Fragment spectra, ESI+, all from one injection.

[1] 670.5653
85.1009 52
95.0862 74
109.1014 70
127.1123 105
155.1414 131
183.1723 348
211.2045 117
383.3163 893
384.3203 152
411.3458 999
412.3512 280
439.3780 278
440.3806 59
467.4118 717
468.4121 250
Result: Ion C39H76NO7+, likely [M+NH4]+ of C39H72O7; structure open. Class: Glycerolipids. RT 569 s.
Peaks:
- 439.3780 = C27H51O4+
- 411.3458 = C25H47O4+
- 383.3163 = C23H43O4+
- 211.2045 = C14H27O+
- 127.1123 = C8H15O+
- 109.1014 = C8H13+
- 95.0862 = C7H11+
- 85.1009 = C6H13+

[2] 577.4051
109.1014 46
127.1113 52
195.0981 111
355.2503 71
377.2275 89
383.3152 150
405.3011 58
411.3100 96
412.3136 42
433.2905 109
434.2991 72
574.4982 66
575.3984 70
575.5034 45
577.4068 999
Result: Best ion formula, uncertain: C32H58NaO7+. This scan alone may not settle the call. RT 619 s.
Peaks:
- 577.4068 = C32H58NaO7+ precursor
- 433.2905 = C24H42NaO5+
- 411.3100 = C24H43O5+
- 405.3011 = C25H41O4+
- 383.3152 = C23H43O4+
- 377.2275 = C20H34NaO5+
- 195.0981 = C9H16NaO3+
- 127.1113 = C8H15O+
- 109.1014 = C8H13+

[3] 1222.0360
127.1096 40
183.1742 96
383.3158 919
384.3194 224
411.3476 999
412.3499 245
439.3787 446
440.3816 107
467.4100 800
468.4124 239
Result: Best ion formula, uncertain: C74H141O12+. RT 565 s.
Peaks:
- 467.4100 = C29H55O4+
- 439.3787 = C27H51O4+
- 411.3476 = C25H47O4+
- 383.3158 = C23H43O4+
- 183.1742 = C12H23O+

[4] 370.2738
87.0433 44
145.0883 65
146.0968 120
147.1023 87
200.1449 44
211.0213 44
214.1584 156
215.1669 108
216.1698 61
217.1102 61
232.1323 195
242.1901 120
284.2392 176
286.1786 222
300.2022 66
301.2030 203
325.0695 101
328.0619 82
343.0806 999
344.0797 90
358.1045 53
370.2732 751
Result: Best ion formula, uncertain: C24H36NO2+. This scan alone may not settle the call. RT 364 s.

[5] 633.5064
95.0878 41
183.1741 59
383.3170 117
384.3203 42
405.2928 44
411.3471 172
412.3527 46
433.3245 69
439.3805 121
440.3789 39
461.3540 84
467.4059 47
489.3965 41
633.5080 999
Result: Best ion formula, uncertain: C37H70NaO6+. This ion alone may not settle the call. RT 465 s.

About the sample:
Source given for the study: food metagenome
Instrument: maXis
Study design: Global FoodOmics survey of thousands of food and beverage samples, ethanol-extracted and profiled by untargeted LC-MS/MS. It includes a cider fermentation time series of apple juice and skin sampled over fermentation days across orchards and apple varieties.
Extract: ethanol-water
Material: beverage
Method: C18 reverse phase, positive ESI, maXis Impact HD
Dataset: GFOP - Food - Plate1-26;28
Keywords: Food, Global FoodOmics, GFOP, Beverage
